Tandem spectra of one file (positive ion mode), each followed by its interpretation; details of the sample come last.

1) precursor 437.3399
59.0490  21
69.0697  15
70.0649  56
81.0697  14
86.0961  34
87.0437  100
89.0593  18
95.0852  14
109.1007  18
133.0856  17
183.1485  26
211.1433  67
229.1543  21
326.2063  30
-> Small ions: 133.0856 C6H13O3+, 109.1007 C8H13+, 95.0852 C7H11+, 89.0593 C4H9O2+, 87.0437 C4H7O2+, 86.0961 C5H12N+, 81.0697 C6H9+, 70.0649 C4H8N+, 69.0697 C5H9+, 59.0490 C3H7O+. It comes off at 781 s.

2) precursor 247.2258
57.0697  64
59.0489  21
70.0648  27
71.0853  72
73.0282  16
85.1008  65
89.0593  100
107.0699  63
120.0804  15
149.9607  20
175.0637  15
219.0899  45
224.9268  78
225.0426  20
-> Small ions: 107.0699 C4H11O3+, 89.0593 C4H9O2+, 85.1008 C6H13+, 71.0853 C5H11+, 59.0489 C3H7O+, 57.0697 C4H9+. It comes off at 782 s.

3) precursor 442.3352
57.0333  9 (C3H5O+)
59.0490  100 (C3H7O+)
60.0524  2
70.0648  7
72.0807  2
86.0963  3
87.0438  4
99.0801  3
107.0853  2
115.0752  4
117.0906  41 (C6H13O2+)
120.0805  2
175.1328  12 (C9H19O3+)
233.1743  4
-> Tentatively PPG (7), CC(O)COC(C)COC(C)COC(C)COC(C)COC(C)COC(C)CO (C21H44O8, [M+NH4]+). Likely class: Organooxygen compounds. Confidence 0.56. It comes off at 785 s.
Possible structures for C21H44O8 [M+NH4]+ (probability): 0.56 PPG (7), CC(O)COC(C)COC(C)COC(C)COC(C)COC(C)COC(C)CO; 0.03 CC(O)COCC(C)OCC(C)OCC(C)OCC(C)OCC(C)OCC(C)O; 0.41 something else

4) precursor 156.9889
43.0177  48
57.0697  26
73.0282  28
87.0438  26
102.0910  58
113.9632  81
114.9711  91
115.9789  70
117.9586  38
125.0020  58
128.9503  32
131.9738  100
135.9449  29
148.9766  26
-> Reads as inorganic or metal-containing ion. Confidence 0.80. It comes off at 779 s.

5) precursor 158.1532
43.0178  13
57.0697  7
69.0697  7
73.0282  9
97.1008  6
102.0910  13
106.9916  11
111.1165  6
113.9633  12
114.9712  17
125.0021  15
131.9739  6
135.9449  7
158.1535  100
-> C9H20NO+; most likely C9H19NO as [M+H]+. No structure assigned. It comes off at 774 s.

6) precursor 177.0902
43.0177  31 (C2H3O+)
59.0490  100 (C3H7O+)
91.0538  46 (C7H7+ loss of C4H6O2)
114.9711  30
116.0702  42
121.1007  32 (C9H13+ loss of C2O2)
130.0858  59
149.0228  72
150.0335  27
151.0176  44
154.0087  31
159.0799  29 (C11H11O+ loss of H2O)
159.1161  38
177.0904  63 (C11H13O2+ (precursor))
-> C11H13O2+; most likely C11H12O2 as [M+H]+. No structure assigned. Confidence 0.78. It comes off at 773 s.

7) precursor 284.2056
57.0697  41 (C4H9+)
69.0697  21 (C5H9+)
73.0282  25 (C3H5O2+)
81.0696  17 (C6H9+)
89.0594  100 (C4H9O2+)
95.0853  17 (C7H11+)
107.0852  17 (C8H11+)
125.0957  20 (C8H13O+)
133.0854  65 (C6H13O3+)
177.1114  16
207.1376  29
239.1483  61 (C10H23O6+ loss of C2H7N)
244.0626  16
262.0732  19
-> Best ion formula, uncertain: C12H30NO6+. The call may need more than this one scan. Confidence 0.74. It comes off at 771 s.
Possible structures for C12H26O6 [M+NH4]+ (probability): 0.34 3,6,9,12,15-Pentaoxaheptadecan-1-ol, CCOCCOCCOCCOCCOCCO; 0.66 something else

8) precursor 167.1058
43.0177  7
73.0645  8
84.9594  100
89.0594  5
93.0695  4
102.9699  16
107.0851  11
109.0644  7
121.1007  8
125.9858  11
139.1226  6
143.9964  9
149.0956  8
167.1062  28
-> C10H15O2+; most likely C10H14O2 as [M+H]+. No structure assigned. Some main peaks are unassigned, so the spectrum may be mixed. It comes off at 779 s.

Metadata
Organism or sample type: Archangium primigenium
Acquired on: Orbitrap Fusion
Method: Orbitrap Fusion
Title: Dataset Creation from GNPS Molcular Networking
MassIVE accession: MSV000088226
